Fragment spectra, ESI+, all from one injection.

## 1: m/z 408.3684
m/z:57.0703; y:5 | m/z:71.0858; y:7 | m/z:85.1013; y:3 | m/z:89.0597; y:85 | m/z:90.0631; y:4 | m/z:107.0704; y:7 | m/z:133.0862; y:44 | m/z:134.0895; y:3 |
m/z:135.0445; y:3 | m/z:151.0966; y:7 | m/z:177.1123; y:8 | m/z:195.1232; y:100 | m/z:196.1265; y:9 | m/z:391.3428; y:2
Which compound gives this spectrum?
Peaks explained: 195.1232 C8H19O5+, 151.0966 C6H15O4+, 107.0704 C4H11O3+. Tentatively 2-[2-[2-(2-tetradecoxyethoxy)ethoxy]ethoxy]ethanol, CCCCCCCCCCCCCCOCCOCCOCCOCCO or a related isomer (C22H46O5, [M+NH4]+). Class: Organooxygen compounds. tR 399 s.
Possible structures for C22H46O5 [M+NH4]+ (probability): 2-[2-[2-(2-tetradecoxyethoxy)ethoxy]ethoxy]ethanol, CCCCCCCCCCCCCCOCCOCCOCCOCCO, p=0.63; other, p=0.37

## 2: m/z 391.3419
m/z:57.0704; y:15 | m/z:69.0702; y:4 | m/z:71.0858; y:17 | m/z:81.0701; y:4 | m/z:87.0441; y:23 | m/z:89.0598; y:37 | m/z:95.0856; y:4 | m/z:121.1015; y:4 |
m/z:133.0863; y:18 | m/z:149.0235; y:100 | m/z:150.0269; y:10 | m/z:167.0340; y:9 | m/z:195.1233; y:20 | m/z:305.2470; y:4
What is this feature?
Ion formula probably C22H47O5+. tR 399 s.

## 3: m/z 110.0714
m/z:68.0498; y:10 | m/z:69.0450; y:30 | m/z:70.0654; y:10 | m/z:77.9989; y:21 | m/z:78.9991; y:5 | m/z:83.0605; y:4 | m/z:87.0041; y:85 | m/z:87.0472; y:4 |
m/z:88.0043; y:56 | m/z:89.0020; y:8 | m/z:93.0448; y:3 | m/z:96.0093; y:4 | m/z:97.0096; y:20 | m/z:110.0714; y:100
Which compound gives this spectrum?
The ion is C5H8N3+. This scan alone may not settle the call. Much of the strong signal is not assigned to this ion. tR 399 s.

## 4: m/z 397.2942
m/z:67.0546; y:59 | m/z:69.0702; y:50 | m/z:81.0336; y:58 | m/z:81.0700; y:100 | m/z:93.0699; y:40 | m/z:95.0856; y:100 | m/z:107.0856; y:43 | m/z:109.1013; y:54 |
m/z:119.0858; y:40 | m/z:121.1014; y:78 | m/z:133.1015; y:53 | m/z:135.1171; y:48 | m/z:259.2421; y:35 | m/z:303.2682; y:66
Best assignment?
Fragments: 95.0856 C7H11+, 81.0700 C6H9+. Ion formula probably C23H41O5+. tR 401 s.

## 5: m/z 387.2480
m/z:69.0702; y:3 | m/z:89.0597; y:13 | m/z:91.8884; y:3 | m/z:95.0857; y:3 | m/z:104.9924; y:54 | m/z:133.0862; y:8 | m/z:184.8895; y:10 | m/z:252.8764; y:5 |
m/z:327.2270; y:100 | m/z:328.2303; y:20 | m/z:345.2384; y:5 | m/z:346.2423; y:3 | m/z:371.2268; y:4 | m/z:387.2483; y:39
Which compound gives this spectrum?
Mass differences fit C2H4O2 to 327.2270. Fragments with one fitting formula: 133.0862 C6H13O3+, 89.0597 C4H9O2+. tR 401 s.

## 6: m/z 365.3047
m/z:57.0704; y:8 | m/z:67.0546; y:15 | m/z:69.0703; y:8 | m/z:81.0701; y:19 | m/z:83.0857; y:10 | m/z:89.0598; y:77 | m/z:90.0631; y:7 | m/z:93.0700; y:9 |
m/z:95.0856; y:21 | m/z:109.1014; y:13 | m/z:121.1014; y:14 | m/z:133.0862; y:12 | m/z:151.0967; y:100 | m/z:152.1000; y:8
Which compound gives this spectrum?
Fragment formulas: 121.1014 C9H13+, 95.0856 C7H11+, 81.0701 C6H9+, 67.0546 C5H7+. The ion is C23H41O3+. tR 402 s.

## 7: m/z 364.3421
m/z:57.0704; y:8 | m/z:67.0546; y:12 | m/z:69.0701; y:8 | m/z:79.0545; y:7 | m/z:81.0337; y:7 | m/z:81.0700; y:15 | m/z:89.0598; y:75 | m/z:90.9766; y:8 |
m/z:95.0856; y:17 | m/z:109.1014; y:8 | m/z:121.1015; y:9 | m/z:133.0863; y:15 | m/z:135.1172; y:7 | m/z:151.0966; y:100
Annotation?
C20H46NO4+; most likely C20H42O4 as [M+NH4]+. No structure assigned. tR 403 s.
Possible structures for C20H42O4 [M+NH4]+ (probability): 2-[2-(2-tetradecoxyethoxy)ethoxy]ethanol, CCCCCCCCCCCCCCOCCOCCOCCO, p=0.44; 2-[2-(2-tetradecan-2-yloxyethoxy)ethoxy]ethanol, CCCCCCCCCCCCC(C)OCCOCCOCCO, p=0.06; other, p=0.50

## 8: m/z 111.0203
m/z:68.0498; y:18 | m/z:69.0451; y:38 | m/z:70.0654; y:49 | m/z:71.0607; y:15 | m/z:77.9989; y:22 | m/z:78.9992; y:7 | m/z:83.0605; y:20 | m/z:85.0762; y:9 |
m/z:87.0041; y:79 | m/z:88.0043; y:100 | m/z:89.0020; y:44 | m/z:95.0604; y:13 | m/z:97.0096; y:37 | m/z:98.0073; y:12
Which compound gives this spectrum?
Unknown. tR 404 s.

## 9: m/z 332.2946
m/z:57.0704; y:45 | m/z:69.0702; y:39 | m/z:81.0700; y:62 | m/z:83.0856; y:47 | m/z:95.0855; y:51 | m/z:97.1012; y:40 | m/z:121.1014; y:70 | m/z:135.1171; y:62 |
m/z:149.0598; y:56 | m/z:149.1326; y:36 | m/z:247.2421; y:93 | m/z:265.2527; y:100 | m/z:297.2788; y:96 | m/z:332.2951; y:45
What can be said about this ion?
A weak lead: FA 18:4 amide of isobutylamine, C22H37NO, [M+H]+. This scan alone may not settle the call. tR 405 s.

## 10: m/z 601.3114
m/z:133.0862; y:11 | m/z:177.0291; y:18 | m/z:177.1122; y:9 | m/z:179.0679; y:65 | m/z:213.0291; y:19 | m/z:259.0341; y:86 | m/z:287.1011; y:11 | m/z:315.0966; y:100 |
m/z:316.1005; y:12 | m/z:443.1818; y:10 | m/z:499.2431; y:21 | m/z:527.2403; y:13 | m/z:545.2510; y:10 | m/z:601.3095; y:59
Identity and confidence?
Ion formula probably C28H51NaO10P+. This scan alone may not settle the call. tR 405 s.

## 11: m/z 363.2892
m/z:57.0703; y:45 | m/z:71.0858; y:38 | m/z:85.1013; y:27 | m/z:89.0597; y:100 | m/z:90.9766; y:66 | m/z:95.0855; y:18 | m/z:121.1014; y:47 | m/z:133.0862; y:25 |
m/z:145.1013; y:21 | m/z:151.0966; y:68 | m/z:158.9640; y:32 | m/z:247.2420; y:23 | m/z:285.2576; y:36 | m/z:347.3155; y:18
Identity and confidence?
Ion formula probably C23H39O3+. Another ion of the same compound would help confirm this. tR 406 s.

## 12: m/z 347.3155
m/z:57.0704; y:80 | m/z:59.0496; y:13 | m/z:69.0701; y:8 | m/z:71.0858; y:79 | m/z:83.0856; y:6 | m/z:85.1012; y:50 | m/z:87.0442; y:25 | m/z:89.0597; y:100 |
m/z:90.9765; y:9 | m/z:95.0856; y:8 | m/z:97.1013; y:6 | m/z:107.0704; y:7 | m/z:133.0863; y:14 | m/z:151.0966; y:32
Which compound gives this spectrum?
Fragments: 85.1012 C6H13+, 71.0858 C5H11+, 57.0704 C4H9+. Tentatively 2-[2-(2-tetradecoxyethoxy)ethoxy]ethanol, CCCCCCCCCCCCCCOCCOCCOCCO or a related isomer (C20H42O4, [M+H]+). Class: Organooxygen compounds. tR 406 s.
Possible structures for C20H42O4 [M+H]+ (probability): 2-[2-(2-tetradecoxyethoxy)ethoxy]ethanol, CCCCCCCCCCCCCCOCCOCCOCCO, p=0.70; other, p=0.30

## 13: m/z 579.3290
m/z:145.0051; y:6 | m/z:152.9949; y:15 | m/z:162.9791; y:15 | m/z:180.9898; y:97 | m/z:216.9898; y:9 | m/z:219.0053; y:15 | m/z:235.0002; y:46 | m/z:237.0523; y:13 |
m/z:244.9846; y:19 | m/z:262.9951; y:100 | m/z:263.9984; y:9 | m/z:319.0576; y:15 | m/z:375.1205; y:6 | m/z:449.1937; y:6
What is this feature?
C28H52O10P+; most likely C28H51O10P as [M+H]+. No structure assigned. tR 407 s.
Possible structures for C28H51O10P [M+H]+ (probability): CCCCOC(=O)CC(C(=O)OCCCC)P(=O)(OCCCC)C(CC(=O)OCCCC)C(=O)OCCCC (in silico), p=0.18; other, p=0.82

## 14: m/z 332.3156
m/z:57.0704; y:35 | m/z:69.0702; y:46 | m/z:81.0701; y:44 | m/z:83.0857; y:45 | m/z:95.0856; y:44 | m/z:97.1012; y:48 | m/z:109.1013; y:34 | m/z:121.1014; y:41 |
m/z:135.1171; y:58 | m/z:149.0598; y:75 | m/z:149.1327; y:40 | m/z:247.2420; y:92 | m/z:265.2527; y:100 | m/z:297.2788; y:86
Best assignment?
Mass differences fit H2O + NH3 to 297.2788. Tentatively methyl 11-hydroxyoctadecanoate, CCCCCCCC(O)CCCCCCCCCC(=O)OC or a related isomer (C19H38O3, [M+NH4]+). Class: Fatty Acyls. tR 408 s.
Possible structures for C19H38O3 [M+NH4]+ (probability): Methyl 12-hydroxyoctadecanoate, CCCCCCC(O)CCCCCCCCCCC(=O)OC, p=0.14; methyl 10-hydroxyoctadecanoate, CCCCCCCCC(O)CCCCCCCCC(=O)OC, p=0.10; methyl (9R)-9-hydroxyoctadecanoate, CCCCCCCCCC(O)CCCCCCCC(=O)OC, p=0.08; methyl 11-hydroxyoctadecanoate, CCCCCCCC(O)CCCCCCCCCC(=O)OC, p=0.07; methyl 13-hydroxyoctadecanoate, CCCCCC(O)CCCCCCCCCCCC(=O)OC, p=0.03; other, p=0.58

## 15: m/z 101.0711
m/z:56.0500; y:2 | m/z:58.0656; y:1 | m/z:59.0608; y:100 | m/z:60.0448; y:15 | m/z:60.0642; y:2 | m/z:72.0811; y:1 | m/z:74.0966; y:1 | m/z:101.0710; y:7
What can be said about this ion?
Mass differences fit C2H2O to 59.0608. C4H9N2O+; most likely C4H8N2O as [M+H]+. No structure assigned. tR 408 s.
Possible structures for C4H8N2O [M+H]+ (probability): N-(1-aminoethenyl)acetamide, C=C(N)NC(C)=O, p=0.19; N-(methyliminomethyl)acetamide, CN=CNC(C)=O, p=0.07; other, p=0.74

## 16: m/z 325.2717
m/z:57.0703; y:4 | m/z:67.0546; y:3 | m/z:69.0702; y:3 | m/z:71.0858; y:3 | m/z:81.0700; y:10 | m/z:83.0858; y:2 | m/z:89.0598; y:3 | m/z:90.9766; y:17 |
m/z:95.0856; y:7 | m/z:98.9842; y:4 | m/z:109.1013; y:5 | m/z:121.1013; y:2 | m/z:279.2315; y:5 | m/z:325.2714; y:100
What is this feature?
C18H38NaO3+; most likely C18H38O3 as [M+Na]+. No structure assigned. Another ion of the same compound would help confirm this. tR 410 s.

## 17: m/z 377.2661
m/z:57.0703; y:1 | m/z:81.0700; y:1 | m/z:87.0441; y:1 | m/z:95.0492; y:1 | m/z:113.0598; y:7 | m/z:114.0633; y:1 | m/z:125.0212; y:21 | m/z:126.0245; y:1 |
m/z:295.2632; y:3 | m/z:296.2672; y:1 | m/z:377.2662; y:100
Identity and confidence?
Tentatively Persenone B, CCCCCCCCCCCCCC=CC(=O)CC(O)COC(C)=O or a related isomer (C21H38O4, [M+Na]+). tR 410 s.
Possible structures for C21H38O4 [M+Na]+ (probability): Persenone B, CCCCCCCCCCCCCC=CC(=O)CC(O)COC(C)=O, p=0.55; other, p=0.45

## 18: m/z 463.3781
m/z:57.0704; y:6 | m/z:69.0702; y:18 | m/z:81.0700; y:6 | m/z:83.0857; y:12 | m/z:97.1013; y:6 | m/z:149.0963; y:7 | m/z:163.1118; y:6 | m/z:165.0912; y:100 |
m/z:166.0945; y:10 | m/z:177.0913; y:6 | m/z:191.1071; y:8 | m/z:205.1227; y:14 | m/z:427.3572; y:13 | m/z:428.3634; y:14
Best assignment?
Mass differences fit 2 H2O to 427.3572. Tentatively Cc1c(C)c2c(c(C)c1O)CCC(C)(CCCC(C)CCCC(C)(O)CCCC(C)(C)O)O2 or a related isomer (C29H50O4, [M+H]+). Class: Prenol lipids. tR 411 s.
Possible structures for C29H50O4 [M+H]+ (probability): Cc1c(C)c2c(c(C)c1O)CCC(C)(CCCC(C)CCCC(C)(O)CCCC(C)(C)O)O2, p=0.15; Cc1c(C)c2c(c(C)c1O)CCC(C)(CCCC(C)CC(O)CC(C)CCCC(C)(C)O)O2, p=0.05; other, p=0.80

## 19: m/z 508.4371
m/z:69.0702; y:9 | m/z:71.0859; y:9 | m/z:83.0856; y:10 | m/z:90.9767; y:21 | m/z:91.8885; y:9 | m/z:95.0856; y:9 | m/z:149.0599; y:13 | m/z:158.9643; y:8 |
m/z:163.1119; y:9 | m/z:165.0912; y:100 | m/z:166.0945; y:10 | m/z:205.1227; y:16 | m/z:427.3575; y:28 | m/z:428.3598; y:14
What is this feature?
C31H58NO4+; most likely C31H54O4 as [M+NH4]+. No structure assigned. This scan alone may not settle the call. tR 412 s.

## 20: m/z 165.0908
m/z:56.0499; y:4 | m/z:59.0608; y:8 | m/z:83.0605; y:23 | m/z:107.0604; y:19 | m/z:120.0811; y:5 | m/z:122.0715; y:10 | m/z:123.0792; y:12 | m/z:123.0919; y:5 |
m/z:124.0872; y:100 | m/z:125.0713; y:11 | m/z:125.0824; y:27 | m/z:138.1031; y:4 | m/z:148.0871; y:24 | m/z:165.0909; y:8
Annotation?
Ion formula probably C10H13O2+. This scan alone may not settle the call. tR 412 s.

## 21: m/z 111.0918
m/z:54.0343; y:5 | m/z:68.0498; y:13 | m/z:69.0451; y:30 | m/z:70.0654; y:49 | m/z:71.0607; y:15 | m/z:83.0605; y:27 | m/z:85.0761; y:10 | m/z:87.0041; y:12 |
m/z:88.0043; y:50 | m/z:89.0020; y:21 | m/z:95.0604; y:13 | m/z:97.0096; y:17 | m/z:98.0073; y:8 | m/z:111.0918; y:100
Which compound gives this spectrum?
Mass differences fit C2H4 to 83.0605, C3H6 to 69.0451. The ion is C6H11N2+. tR 412 s.

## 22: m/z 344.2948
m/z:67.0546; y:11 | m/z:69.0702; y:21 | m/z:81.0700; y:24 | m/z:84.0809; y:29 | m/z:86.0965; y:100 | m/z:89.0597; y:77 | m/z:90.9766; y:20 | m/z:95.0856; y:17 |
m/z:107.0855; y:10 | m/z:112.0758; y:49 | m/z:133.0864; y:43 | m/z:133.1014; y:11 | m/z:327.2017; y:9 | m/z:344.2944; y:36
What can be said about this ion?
Fragments: 112.0758 C6H10NO+, 86.0965 C5H12N+. Likely the lipid FA 18:4 amide of piperidine (C23H37NO, [M+H]+). tR 413 s.

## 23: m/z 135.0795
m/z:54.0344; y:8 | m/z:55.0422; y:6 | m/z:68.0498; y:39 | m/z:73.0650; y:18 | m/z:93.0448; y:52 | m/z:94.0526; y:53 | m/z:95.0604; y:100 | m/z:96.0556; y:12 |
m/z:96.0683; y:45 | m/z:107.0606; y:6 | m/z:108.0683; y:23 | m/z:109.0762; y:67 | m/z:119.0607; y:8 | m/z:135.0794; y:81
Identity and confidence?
Mass differences fit HCN to 108.0683. Fragments with one fitting formula: 96.0556 C4H6N3+, 95.0604 C5H7N2+, 93.0448 C5H5N2+, 73.0650 C4H9O+, 68.0498 C4H6N+. tR 413 s.

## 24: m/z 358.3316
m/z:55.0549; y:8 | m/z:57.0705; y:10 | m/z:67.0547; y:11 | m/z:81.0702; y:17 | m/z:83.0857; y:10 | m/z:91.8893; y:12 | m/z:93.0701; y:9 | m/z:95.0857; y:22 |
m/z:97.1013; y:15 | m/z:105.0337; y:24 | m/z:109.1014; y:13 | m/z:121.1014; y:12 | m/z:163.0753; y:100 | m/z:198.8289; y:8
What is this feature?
C21H44NO3+; most likely C21H40O3 as [M+NH4]+. No structure assigned. tR 414 s.

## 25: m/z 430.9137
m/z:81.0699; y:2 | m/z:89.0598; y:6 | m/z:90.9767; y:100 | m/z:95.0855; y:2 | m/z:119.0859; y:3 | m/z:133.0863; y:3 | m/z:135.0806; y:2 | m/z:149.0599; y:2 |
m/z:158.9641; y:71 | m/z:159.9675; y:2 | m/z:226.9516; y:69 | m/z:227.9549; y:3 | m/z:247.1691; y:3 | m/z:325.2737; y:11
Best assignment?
Likely salt cluster ion: C6H6O12Na7+. tR 414 s.

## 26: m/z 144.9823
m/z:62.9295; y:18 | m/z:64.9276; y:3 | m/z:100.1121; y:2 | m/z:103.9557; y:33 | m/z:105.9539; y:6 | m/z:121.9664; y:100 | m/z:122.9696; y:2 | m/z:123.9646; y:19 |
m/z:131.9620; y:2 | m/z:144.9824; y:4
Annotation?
Likely inorganic or metal-containing ion. tR 414 s.

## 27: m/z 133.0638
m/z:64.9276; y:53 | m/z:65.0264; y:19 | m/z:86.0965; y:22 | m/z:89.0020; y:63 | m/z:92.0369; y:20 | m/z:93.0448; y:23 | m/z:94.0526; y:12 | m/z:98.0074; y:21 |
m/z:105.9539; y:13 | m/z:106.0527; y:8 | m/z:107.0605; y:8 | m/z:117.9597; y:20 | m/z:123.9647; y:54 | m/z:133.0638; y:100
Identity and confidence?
Mass differences fit HCN to 106.0527. Fragments with one fitting formula: 93.0448 C5H5N2+, 86.0965 C5H12N+. tR 415 s.

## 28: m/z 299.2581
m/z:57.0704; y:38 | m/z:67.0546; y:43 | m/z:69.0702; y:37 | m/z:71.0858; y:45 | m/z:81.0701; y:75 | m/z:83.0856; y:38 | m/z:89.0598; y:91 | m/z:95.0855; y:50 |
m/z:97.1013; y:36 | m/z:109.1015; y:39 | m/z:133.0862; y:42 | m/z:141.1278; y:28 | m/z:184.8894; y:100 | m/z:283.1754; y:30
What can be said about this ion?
Assigned ions: 95.0855 C7H11+, 81.0701 C6H9+. C18H35O3+; most likely C18H34O3 as [M+H]+. No structure assigned. tR 415 s.
Possible structures for C18H34O3 [M+H]+ (probability): FA 18:1+1O, CCCCCCCCC1OC1CCCCCCCC(=O)O, p=0.06; 10-Oxooctadecanoic acid, CCCCCCCCC(=O)CCCCCCCCC(=O)O, p=0.04; other, p=0.90

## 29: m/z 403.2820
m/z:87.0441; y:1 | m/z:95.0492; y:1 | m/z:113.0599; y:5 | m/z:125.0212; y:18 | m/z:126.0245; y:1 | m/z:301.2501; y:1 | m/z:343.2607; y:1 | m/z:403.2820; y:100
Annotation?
Fragment formulas: 125.0212 C4H6NaO3+, 113.0599 C6H9O2+, 87.0441 C4H7O2+. C23H40NaO4+; most likely C23H40O4 as [M+Na]+. No structure assigned. tR 416 s.
Possible structures for C23H40O4 [M+Na]+ (probability): Persin, CCCCCC=CCC=CCCCCCCCC(=O)CC(O)COC(C)=O, p=0.34; CCC=CC(CC)CC(=CC1(CC)CC(CC)C(CC(=O)OC)OO1)CC, p=0.03; other, p=0.63

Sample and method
Organism: Homo sapiens
MS platform: Q Exactive
Study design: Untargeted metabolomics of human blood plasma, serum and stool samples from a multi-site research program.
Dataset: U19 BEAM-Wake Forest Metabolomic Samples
